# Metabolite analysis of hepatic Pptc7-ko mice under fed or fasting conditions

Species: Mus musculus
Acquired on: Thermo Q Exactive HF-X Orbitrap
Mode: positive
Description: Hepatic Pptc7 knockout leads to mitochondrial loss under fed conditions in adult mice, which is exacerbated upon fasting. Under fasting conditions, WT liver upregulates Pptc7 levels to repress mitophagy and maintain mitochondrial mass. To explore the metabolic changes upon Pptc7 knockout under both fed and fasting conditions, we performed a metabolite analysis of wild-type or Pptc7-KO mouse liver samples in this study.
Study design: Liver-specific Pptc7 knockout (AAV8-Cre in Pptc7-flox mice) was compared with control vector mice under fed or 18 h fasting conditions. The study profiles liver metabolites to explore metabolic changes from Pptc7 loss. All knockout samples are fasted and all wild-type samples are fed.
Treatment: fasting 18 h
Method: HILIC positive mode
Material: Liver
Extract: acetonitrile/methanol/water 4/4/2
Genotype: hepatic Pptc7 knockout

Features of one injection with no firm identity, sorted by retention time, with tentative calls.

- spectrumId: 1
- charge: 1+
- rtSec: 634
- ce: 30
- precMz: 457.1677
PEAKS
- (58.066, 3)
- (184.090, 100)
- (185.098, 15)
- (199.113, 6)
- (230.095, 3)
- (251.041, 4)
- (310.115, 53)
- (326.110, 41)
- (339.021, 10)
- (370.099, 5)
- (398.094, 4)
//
No formula scored well. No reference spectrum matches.

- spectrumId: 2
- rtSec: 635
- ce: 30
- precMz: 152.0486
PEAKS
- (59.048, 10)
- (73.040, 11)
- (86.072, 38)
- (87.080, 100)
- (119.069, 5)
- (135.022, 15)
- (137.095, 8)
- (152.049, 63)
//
[M+H]+ of C3H9N3O2S; best candidate, uncertain: hypotaurocyamine, N=C(N)NCCS(=O)O. Confidence 0.68.
Possible structures for C3H9N3O2S [M+H]+ (probability): hypotaurocyamine, N=C(N)NCCS(=O)O (0.68) | other (0.32)
Peaks: m/z 152.049 precursor | m/z 135.022 C3H7N2O2S+ loss of NH3 | m/z 86.072 C3H8N3+ loss of H2O2S | m/z 73.040 C2H5N2O+ loss of CH5NOS

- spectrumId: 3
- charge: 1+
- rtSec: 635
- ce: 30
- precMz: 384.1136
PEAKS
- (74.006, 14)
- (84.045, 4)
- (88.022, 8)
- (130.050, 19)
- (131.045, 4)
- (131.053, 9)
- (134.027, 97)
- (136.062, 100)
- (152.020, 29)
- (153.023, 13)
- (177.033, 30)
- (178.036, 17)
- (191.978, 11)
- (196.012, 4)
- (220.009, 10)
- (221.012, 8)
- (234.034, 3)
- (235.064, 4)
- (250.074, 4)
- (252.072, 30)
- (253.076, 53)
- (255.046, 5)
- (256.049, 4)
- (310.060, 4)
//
Neutral losses: C5H8O4 to 252.072. Fragments with one fitting formula: 136.062 C5H6N5+, 130.050 C5H8NO3+. No formula scored well. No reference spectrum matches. The spectrum may be mixed.

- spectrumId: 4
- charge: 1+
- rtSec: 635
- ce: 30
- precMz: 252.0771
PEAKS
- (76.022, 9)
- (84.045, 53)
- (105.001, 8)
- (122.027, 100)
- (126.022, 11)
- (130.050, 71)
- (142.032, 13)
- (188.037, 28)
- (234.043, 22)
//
Likely Ergothioneine, C[N+](C)(C)C(Cc1cnc([S-])[nH]1)C(=O)O (C9H15N3O2S, [M+Na]+). Likely class: Carboxylic acids and derivatives. Another ion of the same compound would help confirm this. Confidence 0.72.
Peaks: m/z 142.032 C6H8NOS+ | m/z 130.050 C6H7N2Na+• | m/z 122.027 C3H8NO2S+ | m/z 105.001 C3H5O2S+ | m/z 84.045 C4H6NO+ | m/z 76.022 C2H6NS+

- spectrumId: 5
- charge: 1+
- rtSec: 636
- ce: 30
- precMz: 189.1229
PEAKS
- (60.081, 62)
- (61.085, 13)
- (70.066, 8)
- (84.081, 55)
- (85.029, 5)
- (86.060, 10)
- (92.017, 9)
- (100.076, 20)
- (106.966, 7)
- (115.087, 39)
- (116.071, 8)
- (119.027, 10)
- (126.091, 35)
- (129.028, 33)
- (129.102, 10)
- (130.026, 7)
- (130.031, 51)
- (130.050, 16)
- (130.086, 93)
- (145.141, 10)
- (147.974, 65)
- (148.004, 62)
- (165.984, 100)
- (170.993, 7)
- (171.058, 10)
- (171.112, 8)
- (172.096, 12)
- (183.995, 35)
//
Neutral losses: C5H7NO3 to 60.081. Fragments with one fitting formula: 130.086 C6H12NO2+, 130.050 C5H8NO3+, 129.102 C6H13N2O+, 126.091 C7H12NO+, 116.071 C5H10NO2+, 115.087 C5H11N2O+, 100.076 C5H10NO+, 86.060 C4H8NO+, 85.029 C4H5O2+, 84.081 C5H10N+. No formula scored well. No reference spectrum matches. The spectrum may be mixed.

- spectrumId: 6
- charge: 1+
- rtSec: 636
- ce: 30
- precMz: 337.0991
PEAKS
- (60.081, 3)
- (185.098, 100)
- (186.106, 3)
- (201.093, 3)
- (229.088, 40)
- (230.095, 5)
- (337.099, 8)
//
Candidate ion formulas, none certain: C11H21N4O4S2+, score 0.21. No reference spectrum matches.

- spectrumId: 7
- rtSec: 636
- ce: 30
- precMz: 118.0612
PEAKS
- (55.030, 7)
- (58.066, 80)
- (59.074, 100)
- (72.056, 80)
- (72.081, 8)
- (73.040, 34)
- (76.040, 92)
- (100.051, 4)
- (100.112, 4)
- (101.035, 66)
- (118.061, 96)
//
Ion C3H8N3O2+, likely [M+H]+ of C3H7N3O2; structure open. Likely class: Carboxylic acids and derivatives. Confidence 0.99.
Peaks: m/z 118.061 precursor | m/z 101.035 C3H5N2O2+ loss of NH3 | m/z 76.040 C2H6NO2+ loss of CH2N2 | m/z 73.040 C2H5N2O+ loss of CH3NO | m/z 55.030 C2H3N2+ loss of CH5NO2

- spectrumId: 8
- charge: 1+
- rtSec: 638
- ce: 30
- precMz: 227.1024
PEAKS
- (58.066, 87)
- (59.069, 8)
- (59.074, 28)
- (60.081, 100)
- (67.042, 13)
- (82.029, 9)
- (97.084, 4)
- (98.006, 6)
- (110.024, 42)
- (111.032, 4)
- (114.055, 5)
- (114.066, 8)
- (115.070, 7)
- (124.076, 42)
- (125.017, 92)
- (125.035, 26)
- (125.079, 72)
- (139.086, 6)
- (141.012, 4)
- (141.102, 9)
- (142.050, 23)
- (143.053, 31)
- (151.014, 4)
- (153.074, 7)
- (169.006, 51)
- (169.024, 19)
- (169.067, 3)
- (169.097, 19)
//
Best ion formula, uncertain: C10H15N2O4+. A better scan would help confirm this. Confidence 0.71.
Possible structures for C10H14N2O4 [M+H]+ (probability): Porphobilinogen, NCc1[nH]cc(CCC(=O)O)c1CC(=O)O (0.19) | other (0.81)
Peaks: m/z 169.097 C8H13N2O2+ loss of C2H2O2 | m/z 169.024 C6H5N2O4+ loss of C4H10 | m/z 142.050 C6H8NO3+ loss of C4H7NO | m/z 141.102 C7H13N2O+ loss of C3H2O3 | m/z 139.086 C7H11N2O+ loss of C3H4O3 | m/z 125.035 C5H5N2O2+ | m/z 124.076 C7H10NO+ | m/z 114.055 C5H8NO2+ | m/z 110.024 C5H4NO2+ | m/z 82.029 C4H4NO+ | m/z 60.081 C3H10N+ | m/z 58.066 C3H8N+

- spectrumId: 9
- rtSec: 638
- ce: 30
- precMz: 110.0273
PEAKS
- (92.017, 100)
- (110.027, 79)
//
Best ion formula, uncertain: C2H8NO2S+. Confidence 0.78.
Possible structures for C2H7NO2S [M+H]+ (probability): Hypotaurine, NCCS(=O)O (0.44) | C=S(=O)(O)NC (0.04) | other (0.52)
Peaks: m/z 110.027 precursor | m/z 92.017 C2H6NOS+ loss of H2O

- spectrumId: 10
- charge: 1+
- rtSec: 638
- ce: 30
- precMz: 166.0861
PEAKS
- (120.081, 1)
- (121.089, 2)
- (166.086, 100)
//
Ion C9H12NO2+, likely [M+H]+ of C9H11NO2; structure open. A better scan would help confirm this. Confidence 0.76.
Peaks: m/z 166.086 precursor | m/z 121.089 C8H11N+• | m/z 120.081 C8H10N+ loss of CH2O2

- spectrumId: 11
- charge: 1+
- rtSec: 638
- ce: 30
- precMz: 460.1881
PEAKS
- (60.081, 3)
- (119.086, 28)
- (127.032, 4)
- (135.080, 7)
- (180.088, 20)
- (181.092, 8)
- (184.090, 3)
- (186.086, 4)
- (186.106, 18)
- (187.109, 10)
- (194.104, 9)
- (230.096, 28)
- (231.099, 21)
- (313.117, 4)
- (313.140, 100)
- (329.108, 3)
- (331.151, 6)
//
Fragments with one fitting formula: 135.080 C9H11O+, 119.086 C9H11+. No formula scored well. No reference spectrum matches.

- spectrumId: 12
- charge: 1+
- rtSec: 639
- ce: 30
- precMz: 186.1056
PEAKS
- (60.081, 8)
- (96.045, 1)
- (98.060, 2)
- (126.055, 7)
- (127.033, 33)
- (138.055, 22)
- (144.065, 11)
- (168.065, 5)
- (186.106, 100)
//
Best ion formula, uncertain: C8H16N3S+. May be an in-source fragment.

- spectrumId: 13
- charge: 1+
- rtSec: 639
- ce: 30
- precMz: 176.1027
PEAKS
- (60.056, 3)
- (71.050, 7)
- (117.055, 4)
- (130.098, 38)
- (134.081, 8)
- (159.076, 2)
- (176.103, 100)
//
[M+H]+ of C6H13N3O3; best candidate, uncertain: 5-Guanidino-2-hydroxypentanoic acid, N=C(N)NCCCC(O)C(=O)O. Confidence 0.61.
Possible structures for C6H13N3O3 [M+H]+ (probability): 5-Guanidino-2-hydroxypentanoic acid, N=C(N)NCCCC(O)C(=O)O (0.61) | other (0.39)
Peaks: m/z 176.103 precursor | m/z 159.076 C6H11N2O3+ loss of NH3 | m/z 134.081 C5H12NO3+ loss of CH2N2 | m/z 130.098 C5H12N3O+ loss of CH2O2 | m/z 117.055 C5H9O3+ loss of CH5N3 | m/z 71.050 C4H7O+

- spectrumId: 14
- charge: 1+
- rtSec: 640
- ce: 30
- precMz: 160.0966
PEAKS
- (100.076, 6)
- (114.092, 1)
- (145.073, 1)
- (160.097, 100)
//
Ion C7H14NO3+, likely [M+H]+ of C7H13NO3; structure open. Confidence 0.83.
Peaks: m/z 160.097 precursor | m/z 114.092 C6H12NO+ loss of CH2O2 | m/z 100.076 C5H10NO+ loss of C2H4O2

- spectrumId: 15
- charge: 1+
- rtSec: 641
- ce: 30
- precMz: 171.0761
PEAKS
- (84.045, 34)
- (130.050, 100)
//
The ion is C7H11N2O3+. Confidence 0.99.
Peaks: m/z 130.050 C5H8NO3+ loss of C2H3N | m/z 84.045 C4H6NO+ loss of C3H5NO2

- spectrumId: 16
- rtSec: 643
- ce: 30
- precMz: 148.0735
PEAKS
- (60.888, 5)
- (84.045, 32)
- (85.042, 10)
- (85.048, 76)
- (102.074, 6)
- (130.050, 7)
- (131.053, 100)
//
Fragments with one fitting formula: 84.045 C4H6NO+. No formula scored well. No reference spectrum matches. The spectrum may be mixed.

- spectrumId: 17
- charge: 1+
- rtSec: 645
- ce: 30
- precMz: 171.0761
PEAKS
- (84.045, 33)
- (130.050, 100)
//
The ion is C7H11N2O3+. Confidence 0.99.
Peaks: m/z 130.050 C5H8NO3+ loss of C2H3N | m/z 84.045 C4H6NO+ loss of C3H5NO2

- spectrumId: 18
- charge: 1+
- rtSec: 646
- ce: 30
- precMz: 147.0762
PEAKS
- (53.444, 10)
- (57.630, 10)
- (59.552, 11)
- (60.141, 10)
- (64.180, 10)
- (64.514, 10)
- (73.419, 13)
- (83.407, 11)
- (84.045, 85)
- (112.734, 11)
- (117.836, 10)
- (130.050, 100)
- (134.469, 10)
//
Ion C5H11N2O3+, likely [M+H]+ of C5H10N2O3; structure open. Confidence 0.72.
Possible structures for C5H10N2O3 [M+H]+ (probability): Glutamine, NC(=O)CCC(N)C(=O)O (0.34) | formyl 4,4-diaminobutanoate, NC(N)CCC(=O)OC=O (0.03) | other (0.63)
Peaks: m/z 130.050 C5H8NO3+ loss of NH3 | m/z 84.045 C4H6NO+ loss of CH5NO2

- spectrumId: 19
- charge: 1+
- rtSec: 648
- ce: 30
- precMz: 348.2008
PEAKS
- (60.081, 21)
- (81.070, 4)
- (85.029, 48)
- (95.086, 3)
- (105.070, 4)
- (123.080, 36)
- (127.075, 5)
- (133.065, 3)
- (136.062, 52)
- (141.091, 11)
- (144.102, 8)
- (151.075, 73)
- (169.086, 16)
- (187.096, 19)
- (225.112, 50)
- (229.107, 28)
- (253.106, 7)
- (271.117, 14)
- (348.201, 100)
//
Ion C16H30NO7+, likely [M+H]+ of C16H29NO7; structure open. Confidence 0.93.
Peaks: m/z 348.201 precursor | m/z 271.117 C13H19O6+ loss of C3H11NO | m/z 253.106 C13H17O5+ loss of C3H13NO2 | m/z 229.107 C11H17O5+ | m/z 187.096 C9H15O4+ | m/z 169.086 C9H13O3+ | m/z 151.075 C9H11O2+ | m/z 144.102 C7H14NO2+ | m/z 141.091 C8H13O2+ | m/z 133.065 C9H9O+ | m/z 127.075 C7H11O2+ | m/z 123.080 C8H11O+ | m/z 105.070 C8H9+ | m/z 85.029 C4H5O2+ | m/z 81.070 C6H9+ | m/z 60.081 C3H10N+
